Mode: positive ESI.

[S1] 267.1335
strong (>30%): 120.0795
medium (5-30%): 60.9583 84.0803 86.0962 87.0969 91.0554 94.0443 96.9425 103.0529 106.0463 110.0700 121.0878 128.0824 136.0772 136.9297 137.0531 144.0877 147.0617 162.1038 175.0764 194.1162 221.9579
Best ion formula, uncertain: C13H19N2O4+. Observed at 3.2 min.

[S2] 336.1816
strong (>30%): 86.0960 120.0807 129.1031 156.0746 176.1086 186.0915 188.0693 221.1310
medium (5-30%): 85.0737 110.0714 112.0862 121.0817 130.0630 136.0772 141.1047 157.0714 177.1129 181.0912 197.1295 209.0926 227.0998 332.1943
Fragments with one fitting formula: 129.1031 C6H13N2O+, 120.0807 C8H10N+, 112.0862 C5H10N3+, 86.0960 C5H12N+. Commonly read as 120.0807 (phenylalanine immonium), 86.0960 (leucine or isoleucine immonium), though other structures fit. Observed at 3.0 min.

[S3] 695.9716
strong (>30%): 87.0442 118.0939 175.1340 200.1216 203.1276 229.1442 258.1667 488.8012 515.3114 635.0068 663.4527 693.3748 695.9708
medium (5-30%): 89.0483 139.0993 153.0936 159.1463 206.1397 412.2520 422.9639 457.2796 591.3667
Fragments with one fitting formula: 87.0442 C4H7O2+. Observed at 9.9 min.

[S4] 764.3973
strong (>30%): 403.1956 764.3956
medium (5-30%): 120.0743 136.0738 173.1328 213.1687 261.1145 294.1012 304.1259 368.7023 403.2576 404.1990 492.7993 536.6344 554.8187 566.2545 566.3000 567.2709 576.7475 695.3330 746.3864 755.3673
Best ion formula, uncertain: C39H54N7O9+. A better scan would help confirm this. Estimated probability 0.76. Observed at 4.0 min.
Ranked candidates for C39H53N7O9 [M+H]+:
CC(C)C(N)C(=O)NC(C(=O)NC(Cc1ccc(O)cc1)C(=O)N1CCCC1C(=O)NC(Cc1c[nH]c2ccccc12)C(=O)NC(C(=O)O)C(C)O)C(C)C: 28%
other: 72%
Peak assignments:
173.1328 C13H17+
304.1259 C10H18N5O6+
566.2545 C24H36N7O9+
695.3330 C39H45N5O7+•
746.3864 C39H52N7O8+ loss of H2O
764.3956 precursor

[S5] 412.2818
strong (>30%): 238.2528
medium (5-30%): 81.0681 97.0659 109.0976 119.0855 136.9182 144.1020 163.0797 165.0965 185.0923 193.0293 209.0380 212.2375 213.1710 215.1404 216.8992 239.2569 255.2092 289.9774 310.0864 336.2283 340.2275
Fragments with one fitting formula: 119.0855 C9H11+. Observed at 6.3 min.

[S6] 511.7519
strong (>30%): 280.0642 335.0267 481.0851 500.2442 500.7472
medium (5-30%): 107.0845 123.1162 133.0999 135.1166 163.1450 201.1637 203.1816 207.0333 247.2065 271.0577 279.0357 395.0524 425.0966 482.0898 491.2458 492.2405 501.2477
Fragments with one fitting formula: 135.1166 C10H15+, 123.1162 C9H15+. Observed at 5.5 min.

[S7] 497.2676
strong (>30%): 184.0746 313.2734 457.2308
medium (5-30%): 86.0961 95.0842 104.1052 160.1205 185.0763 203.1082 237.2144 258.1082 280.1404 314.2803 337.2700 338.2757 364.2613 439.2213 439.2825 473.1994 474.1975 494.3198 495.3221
Fragments with one fitting formula: 86.0961 C5H12N+. Observed at 6.6 min.

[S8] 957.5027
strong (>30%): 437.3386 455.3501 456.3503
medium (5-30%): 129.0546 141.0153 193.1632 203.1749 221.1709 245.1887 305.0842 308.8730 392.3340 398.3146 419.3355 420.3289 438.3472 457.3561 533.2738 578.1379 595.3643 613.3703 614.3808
Composition C48H77O19+; not identified further. A better scan would help confirm this. Observed at 4.9 min.

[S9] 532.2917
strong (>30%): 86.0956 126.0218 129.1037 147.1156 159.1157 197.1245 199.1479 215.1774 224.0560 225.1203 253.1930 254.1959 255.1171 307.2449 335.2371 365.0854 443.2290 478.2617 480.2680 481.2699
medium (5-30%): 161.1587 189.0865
Best ion formula, uncertain: C26H46NO8S+. Likely class: Steroids and steroid derivatives. Estimated probability 0.83. Observed at 4.5 min.
Ranked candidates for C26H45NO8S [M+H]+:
CC(CCC(=O)NCCS(=O)(=O)O)C1CCC2(O)C3C(O)CC4CC(O)CC(O)C4(C)C3CCC12C: 9%
CC(CC(O)C(=O)NCCS(=O)(=O)O)C1CC(O)C2C3C(O)CC4CC(O)CCC4(C)C3CCC12C: 5%
CC(CCC(=O)NCCS(=O)(=O)O)C1CCC2C3C(O)CC4C(O)C(O)CCC4(C)C3CC(O)C12C: 4%
other: 82%
Peak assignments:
86.0956 C5H12N+
126.0218 C2H8NO3S+
199.1479 C15H19+
224.0560 C10H10NO5+
255.1171 C20H15+
307.2449 C20H35S+
335.2371 C24H31O+
478.2617 C26H40NO5S+ loss of 3 H2O

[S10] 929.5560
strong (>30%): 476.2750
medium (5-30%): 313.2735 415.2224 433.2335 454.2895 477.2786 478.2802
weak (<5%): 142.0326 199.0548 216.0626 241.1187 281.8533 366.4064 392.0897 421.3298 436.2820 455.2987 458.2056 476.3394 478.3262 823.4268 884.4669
Best ion formula, uncertain: C42H88N2NaO14P2+. Estimated probability 0.60. Observed at 6.7 min.

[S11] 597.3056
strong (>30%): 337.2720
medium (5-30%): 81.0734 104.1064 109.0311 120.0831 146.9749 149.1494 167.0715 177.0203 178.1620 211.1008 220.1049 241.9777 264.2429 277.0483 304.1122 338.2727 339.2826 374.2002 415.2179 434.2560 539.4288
Best ion formula, uncertain: C27H50O12P+. A better scan would help confirm this. Observed at 6.3 min.

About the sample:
Organism or sample type: Mus musculus
Mass spectrometer: maXis
Preparation in this study: Tissue and swab extracts in ethanol-water (9:1) or methanol-water (1:1) with sulfa drug internal standards; reverse phase C18 LC-MS, ESI positive, maXis impact HD QTOF.
Method: extraction ethanol-water (9:1); C18 positive ESI
Genotype: germ free
Sex: female
Health: healthy
Extract: ethanol-water (9:1)
Data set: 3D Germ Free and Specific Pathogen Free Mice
